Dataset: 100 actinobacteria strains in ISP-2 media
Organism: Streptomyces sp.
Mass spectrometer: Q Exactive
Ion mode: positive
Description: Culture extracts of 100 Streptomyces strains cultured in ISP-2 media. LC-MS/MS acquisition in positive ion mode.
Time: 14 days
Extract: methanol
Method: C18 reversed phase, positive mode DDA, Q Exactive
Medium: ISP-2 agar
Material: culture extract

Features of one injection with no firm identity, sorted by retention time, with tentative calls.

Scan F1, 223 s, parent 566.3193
165.102[75] (C9H13N2O+)
166.086[1000] (C9H12NO2+)
167.090[49]
183.113[63] (C9H15N2O2+)
197.129[50] (C10H17N2O2+)
201.123[86] (C9H17N2O3+)
283.129[539] (C13H19N2O5+)
483.246[107] (C22H35N4O8+)
Result: Likely formula C27H40N4O8 ([M+NH4]+, ion C27H44N5O8+). This scan alone may not settle the call.

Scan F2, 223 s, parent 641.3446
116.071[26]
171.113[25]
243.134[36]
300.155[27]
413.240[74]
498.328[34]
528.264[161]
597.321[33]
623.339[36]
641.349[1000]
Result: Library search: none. No formula scored well. Low-mass fragments fit 171.113 C8H15N2O2+, 116.071 C5H10NO2+.

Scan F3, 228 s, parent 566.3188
165.102[92] (C9H13N2O+)
166.086[1000] (C9H12NO2+)
167.090[57]
183.113[82] (C9H15N2O2+)
201.123[89] (C9H17N2O3+)
283.129[590] (C13H19N2O5+)
284.132[51]
483.245[128] (C22H35N4O8+)
Result: Likely formula C27H40N4O8 ([M+NH4]+, ion C27H44N5O8+). This scan alone may not settle the call.

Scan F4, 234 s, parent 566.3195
165.102[88] (C9H13N2O+)
166.086[1000] (C9H12NO2+)
167.090[58]
183.113[85] (C9H15N2O2+)
201.123[86] (C9H17N2O3+)
283.129[561] (C13H19N2O5+)
284.132[48]
483.245[121] (C22H35N4O8+)
526.117[69]
Result: Likely formula C27H40N4O8 ([M+NH4]+, ion C27H44N5O8+). This scan alone may not settle the call.

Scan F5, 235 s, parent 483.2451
100.039[87] (C4H6NO2+)
154.086[113] (C8H12NO2+)
165.102[327] (C9H13N2O+)
168.102[48] (C9H14NO2+)
183.113[182] (C9H15N2O2+)
184.097[139] (C9H14NO3+)
201.123[162] (C9H17N2O3+)
283.129[1000] (C13H19N2O5+)
284.132[80]
483.246[48] (C22H35N4O8+ (precursor))
Result: Tentative composition C22H35N4O8+.

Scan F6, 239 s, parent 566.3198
165.102[87] (C9H13N2O+)
166.086[1000] (C9H12NO2+)
167.090[68]
183.113[103] (C9H15N2O2+)
189.128[60] (C13H17O+)
201.123[97] (C9H17N2O3+)
283.129[604] (C13H19N2O5+)
483.245[142] (C22H35N4O8+)
508.106[51]
526.117[82]
Result: Tentative composition C27H44N5O8+. This scan alone may not settle the call.

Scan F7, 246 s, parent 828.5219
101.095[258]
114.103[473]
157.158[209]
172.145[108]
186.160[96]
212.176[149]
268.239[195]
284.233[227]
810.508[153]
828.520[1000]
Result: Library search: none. No formula scored well. Low-mass fragments fit 172.145 C8H18N3O+, 114.103 C5H12N3+.

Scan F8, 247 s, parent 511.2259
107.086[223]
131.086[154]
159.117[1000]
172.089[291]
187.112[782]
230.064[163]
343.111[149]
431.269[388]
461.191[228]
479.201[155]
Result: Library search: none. Ranked ion formulas (unconfirmed): C28H35N2O5S+ (100% of fragment height). Losses from the precursor: SO3 to 431.269. Low-mass fragments fit 159.117 C12H15+, 131.086 C10H11+, 107.086 C8H11+.

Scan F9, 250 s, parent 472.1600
261.091[212] (C18H13O2+)
279.102[1000] (C18H15O3+)
280.105[109]
Result: Tentatively Echoside C, O=C(O)C1OC(Oc2c(-c3ccccc3)cc(O)c(-c3ccccc3)c2O)C(O)C(O)C1O or a related isomer (C24H22O9, [M+NH4]+).
Candidates for C24H22O9 [M+NH4]+, with the chance of each: O=C(O)C1OC(Oc2cc(-c3ccccc3)c(O)c(O)c2-c2ccccc2)C(O)C(O)C1O: 0.17; Echoside C, O=C(O)C1OC(Oc2c(-c3ccccc3)cc(O)c(-c3ccccc3)c2O)C(O)C(O)C1O: 0.13; other: 0.70

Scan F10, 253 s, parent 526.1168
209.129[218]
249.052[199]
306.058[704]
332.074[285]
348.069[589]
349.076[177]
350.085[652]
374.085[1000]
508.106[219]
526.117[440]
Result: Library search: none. No formula scored well. Losses from the precursor: H2O to 508.106, C6H8O6 to 350.085.

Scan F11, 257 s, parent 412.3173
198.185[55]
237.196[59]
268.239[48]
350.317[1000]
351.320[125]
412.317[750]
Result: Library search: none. Ranked ion formulas (unconfirmed): C22H42N3O4+ (82% of fragment height). Top candidate: [M+H]+ of C22H41N3O4. Under C22H42N3O4+: fragment formulas: 350.317 C21H40N3O+, 268.239 C15H30N3O+, 237.196 C14H25N2O+, 198.185 C12H24NO+.

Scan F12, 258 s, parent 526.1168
152.034[61] (C7H6NO3+)
208.097[45] (C11H14NO3+)
236.092[175] (C12H14NO4+)
237.095[146] (C13H17O2S+)
268.118[53]
269.122[48]
350.085[1000] (C20H16NO3S+)
351.088[122]
526.117[46] (C26H24NO9S+ (precursor))
Result: Tentative composition C26H24NO9S+.

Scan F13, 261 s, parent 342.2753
110.060[81] (C6H8NO+)
125.096[76] (C8H13O+)
157.086[115] (C8H13O3+)
265.180[69]
268.238[81] (C15H30N3O+)
272.222[97] (C15H30NO3+)
278.211[39] (C17H28NO2+)
280.275[193] (C17H34N3+)
302.077[38]
342.276[1000] (C18H36N3O3+ (precursor))
Result: Likely formula C18H35N3O3 ([M+H]+, ion C18H36N3O3+). This scan alone may not settle the call.

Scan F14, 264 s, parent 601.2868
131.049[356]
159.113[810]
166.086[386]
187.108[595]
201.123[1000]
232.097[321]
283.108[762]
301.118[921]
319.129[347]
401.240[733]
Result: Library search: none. Ranked ion formulas (unconfirmed): C30H41N4O9+ (100% of fragment height). Low-mass fragments fit 166.086 C9H12NO2+, 159.113 C7H15N2O2+.

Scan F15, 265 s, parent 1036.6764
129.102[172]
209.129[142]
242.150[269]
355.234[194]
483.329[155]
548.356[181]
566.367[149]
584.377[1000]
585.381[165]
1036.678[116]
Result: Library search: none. No formula scored well. Low-mass fragments fit 129.102 C6H13N2O+.

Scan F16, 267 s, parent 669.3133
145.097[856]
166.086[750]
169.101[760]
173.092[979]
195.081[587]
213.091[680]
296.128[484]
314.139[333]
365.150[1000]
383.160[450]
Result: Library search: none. Ranked ion formulas (unconfirmed): C34H45N4O10+ (97% of fragment height). Low-mass fragments fit 173.092 C7H13N2O3+, 169.101 C13H13+, 166.086 C9H12NO2+, 145.097 C6H13N2O2+.

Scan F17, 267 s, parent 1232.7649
1116.666[85] (C57H98NO20+)
1128.755[70] (C59H106N3O17+)
1152.740[130]
1170.760[178]
1187.766[76] (C61H109N3O19+•)
1188.772[660] (C61H110N3O19+)
1189.772[128]
1196.741[62] (C62H106N3O19+)
1214.749[201] (C62H108N3O20+)
1232.763[1000] (C62H110N3O21+ (precursor))
Result: Likely formula C62H109N3O21 ([M+H]+, ion C62H110N3O21+).
Candidates for C62H109N3O21 [M+H]+, with the chance of each: CN=C(N)NCCCC=CCCCC(C)CC(C)C1OC(=O)C(C)C(O)CCC(C)C(O)CC(O)C(C)C(O)CCC(C)C(O)CC2(O)OC(CC(OC(=O)CC(O)O)CC(O)CC(O)C(C)C(O)C=CC=CC1C)CC(OC(=O)CC(=O)O)C2O: 0.10; other: 0.90

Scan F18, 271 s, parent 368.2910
198.185[29] (C12H24NO+)
237.196[30] (C14H25N2O+)
255.207[15] (C14H27N2O2+)
262.217[28] (C17H28NO+)
268.238[129] (C15H30N3O+)
280.227[40] (C17H30NO2+)
298.238[122] (C17H32NO3+)
319.238[15] (C19H31N2O2+)
337.249[19] (C19H33N2O3+)
368.291[1000] (C20H38N3O3+ (precursor))
Result: Likely formula C20H37N3O3 ([M+H]+, ion C20H38N3O3+).

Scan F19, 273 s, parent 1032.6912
110.891[19]
254.223[60] (C14H28N3O+)
376.332[27] (C23H42N3O+)
390.348[19] (C24H44N3O+)
698.495[58]
911.635[22] (C47H81N11O7+•)
996.672[25]
1014.682[191] (C48H89N13NaO9+)
1015.687[38]
1032.695[1000] (C48H91N13NaO10+ (precursor))
Result: Tentative composition C48H91N13NaO10+.

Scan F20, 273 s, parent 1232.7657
1126.774[79] (C60H108N3O16+)
1128.752[96] (C59H106N3O17+)
1152.751[133] (C61H106N3O17+)
1170.763[318] (C61H108N3O18+)
1188.772[702] (C61H110N3O19+)
1189.773[198]
1196.741[106] (C62H106N3O19+)
1214.753[275] (C62H108N3O20+)
1215.756[105]
1232.762[1000] (C62H110N3O21+ (precursor))
Result: Likely formula C62H109N3O21 ([M+H]+, ion C62H110N3O21+).
Candidates for C62H109N3O21 [M+H]+, with the chance of each: CN=C(N)NCCCC=CCCCC(C)CC(C)C1OC(=O)C(C)C(O)CCC(C)C(O)CC(O)C(C)C(O)CCC(C)C(O)CC2(O)OC(CC(OC(=O)CC(O)O)CC(O)CC(O)C(C)C(O)C=CC=CC1C)CC(OC(=O)CC(=O)O)C2O: 0.10; other: 0.90

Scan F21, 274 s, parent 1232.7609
1128.752[77] (C59H106N3O17+)
1152.754[109] (C61H106N3O17+)
1170.762[278] (C61H108N3O18+)
1171.764[101]
1188.773[791] (C61H110N3O19+)
1189.777[196]
1196.740[132] (C62H106N3O19+)
1214.752[293] (C62H108N3O20+)
1215.753[70]
1232.762[1000] (C62H110N3O21+ (precursor))
Result: Likely formula C62H109N3O21 ([M+H]+, ion C62H110N3O21+).
Candidates for C62H109N3O21 [M+H]+, with the chance of each: CN=C(N)NCCCC=CCCCC(C)CC(C)C1OC(=O)C(C)C(O)CCC(C)C(O)CC(O)C(C)C(O)CCC(C)C(O)CC2(O)OC(CC(OC(=O)CC(O)O)CC(O)CC(O)C(C)C(O)C=CC=CC1C)CC(OC(=O)CC(=O)O)C2O: 0.10; other: 0.90

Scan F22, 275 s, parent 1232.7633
1128.750[87] (C59H106N3O17+)
1152.752[133] (C61H106N3O17+)
1170.763[302] (C61H108N3O18+)
1171.765[83]
1188.773[840] (C61H110N3O19+)
1189.776[222]
1196.741[117] (C62H106N3O19+)
1214.753[317] (C62H108N3O20+)
1215.756[63]
1232.763[1000] (C62H110N3O21+ (precursor))
Result: Likely formula C62H109N3O21 ([M+H]+, ion C62H110N3O21+).
Candidates for C62H109N3O21 [M+H]+, with the chance of each: CN=C(N)NCCCC=CCCCC(C)CC(C)C1OC(=O)C(C)C(O)CCC(C)C(O)CC(O)C(C)C(O)CCC(C)C(O)CC2(O)OC(CC(OC(=O)CC(O)O)CC(O)CC(O)C(C)C(O)C=CC=CC1C)CC(OC(=O)CC(=O)O)C2O: 0.10; other: 0.90

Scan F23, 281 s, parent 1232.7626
1128.753[90] (C59H106N3O17+)
1152.755[72] (C61H106N3O17+)
1170.762[251] (C61H108N3O18+)
1171.760[53]
1188.773[779] (C61H110N3O19+)
1189.776[173]
1196.743[80] (C62H106N3O19+)
1214.753[209] (C62H108N3O20+)
1215.756[71]
1232.763[1000] (C62H110N3O21+ (precursor))
Result: Likely formula C62H109N3O21 ([M+H]+, ion C62H110N3O21+).
Candidates for C62H109N3O21 [M+H]+, with the chance of each: CN=C(N)NCCCC=CCCCC(C)CC(C)C1OC(=O)C(C)C(O)CCC(C)C(O)CC(O)C(C)C(O)CCC(C)C(O)CC2(O)OC(CC(OC(=O)CC(O)O)CC(O)CC(O)C(C)C(O)C=CC=CC1C)CC(OC(=O)CC(=O)O)C2O: 0.10; other: 0.90

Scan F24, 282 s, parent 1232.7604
1128.753[84] (C59H106N3O17+)
1152.750[82] (C61H106N3O17+)
1170.762[314] (C61H108N3O18+)
1171.763[54]
1188.773[729] (C61H110N3O19+)
1189.776[189]
1196.741[75] (C62H106N3O19+)
1214.752[242] (C62H108N3O20+)
1215.750[76]
1232.763[1000] (C62H110N3O21+ (precursor))
Result: Likely formula C62H109N3O21 ([M+H]+, ion C62H110N3O21+).
Candidates for C62H109N3O21 [M+H]+, with the chance of each: CN=C(N)NCCCC=CCCCC(C)CC(C)C1OC(=O)C(C)C(O)CCC(C)C(O)CC(O)C(C)C(O)CCC(C)C(O)CC2(O)OC(CC(OC(=O)CC(O)O)CC(O)CC(O)C(C)C(O)C=CC=CC1C)CC(OC(=O)CC(=O)O)C2O: 0.10; other: 0.90

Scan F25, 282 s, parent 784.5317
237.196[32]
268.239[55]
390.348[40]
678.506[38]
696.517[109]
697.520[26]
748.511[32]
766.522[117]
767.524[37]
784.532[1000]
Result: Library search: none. No formula scored well. Losses from the precursor: H2O to 766.522, 2 H2O to 748.511.

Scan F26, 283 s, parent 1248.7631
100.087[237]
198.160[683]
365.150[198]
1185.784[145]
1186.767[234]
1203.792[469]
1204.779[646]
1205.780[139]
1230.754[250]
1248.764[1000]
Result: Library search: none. No formula scored well. Losses from the precursor: H2O to 1230.754. Low-mass fragments fit 100.087 C4H10N3+.

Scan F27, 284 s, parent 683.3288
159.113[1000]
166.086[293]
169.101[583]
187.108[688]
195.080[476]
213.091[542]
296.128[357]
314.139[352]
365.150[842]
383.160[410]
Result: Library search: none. Ranked ion formulas (unconfirmed): C35H47N4O10+ (100% of fragment height). Low-mass fragments fit 169.101 C13H13+, 166.086 C9H12NO2+, 159.113 C7H15N2O2+.

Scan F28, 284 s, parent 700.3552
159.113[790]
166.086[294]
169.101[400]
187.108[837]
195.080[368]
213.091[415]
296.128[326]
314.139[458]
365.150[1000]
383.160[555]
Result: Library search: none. No formula scored well. Low-mass fragments fit 169.101 C13H13+, 159.113 C7H15N2O2+.

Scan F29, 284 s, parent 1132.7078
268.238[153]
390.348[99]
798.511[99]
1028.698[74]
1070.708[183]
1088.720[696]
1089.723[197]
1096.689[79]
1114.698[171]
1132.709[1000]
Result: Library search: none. No formula scored well. Losses from the precursor: H2O to 1114.698, 2 H2O to 1096.689, CO2 to 1088.720.

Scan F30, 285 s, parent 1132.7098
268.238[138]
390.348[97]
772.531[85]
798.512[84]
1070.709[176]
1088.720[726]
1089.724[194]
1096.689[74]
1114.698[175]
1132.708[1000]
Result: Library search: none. No formula scored well. Losses from the precursor: H2O to 1114.698, 2 H2O to 1096.689, CO2 to 1088.720.

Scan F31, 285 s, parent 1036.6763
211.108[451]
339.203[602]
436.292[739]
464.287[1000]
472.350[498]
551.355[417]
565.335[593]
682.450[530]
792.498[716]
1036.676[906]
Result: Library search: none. No formula scored well.

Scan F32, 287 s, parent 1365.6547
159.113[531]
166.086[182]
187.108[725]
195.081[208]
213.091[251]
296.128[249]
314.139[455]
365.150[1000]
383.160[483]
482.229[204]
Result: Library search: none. No formula scored well. Low-mass fragments fit 166.086 C9H12NO2+, 159.113 C7H15N2O2+.

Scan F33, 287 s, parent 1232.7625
198.160[219] (C10H20N3O+)
1128.756[67] (C61H108O18+•)
1152.752[88] (C61H106N3O17+)
1170.764[271] (C61H108N3O18+)
1187.788[96]
1188.774[666] (C61H110N3O19+)
1189.779[111]
1196.746[95]
1214.752[243] (C62H108N3O20+)
1232.763[1000] (C62H110N3O21+ (precursor))
Result: Likely formula C62H109N3O21 ([M+H]+, ion C62H110N3O21+).
Candidates for C62H109N3O21 [M+H]+, with the chance of each: CN=C(N)NCCCC=CCCCC(C)CC(C)C1OC(=O)C(C)C(O)CCC(C)C(O)CC(O)C(C)C(O)CCC(C)C(O)CC2(O)OC(CC(OC(=O)CC(O)O)CC(O)CC(O)C(C)C(O)C=CC=CC1C)CC(OC(=O)CC(=O)O)C2O: 0.10; other: 0.90

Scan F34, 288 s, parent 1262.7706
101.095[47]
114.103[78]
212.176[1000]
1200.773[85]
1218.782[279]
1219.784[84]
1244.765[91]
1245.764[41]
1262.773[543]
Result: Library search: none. No formula scored well. Losses from the precursor: CO2 to 1218.782. Low-mass fragments fit 114.103 C5H12N3+.
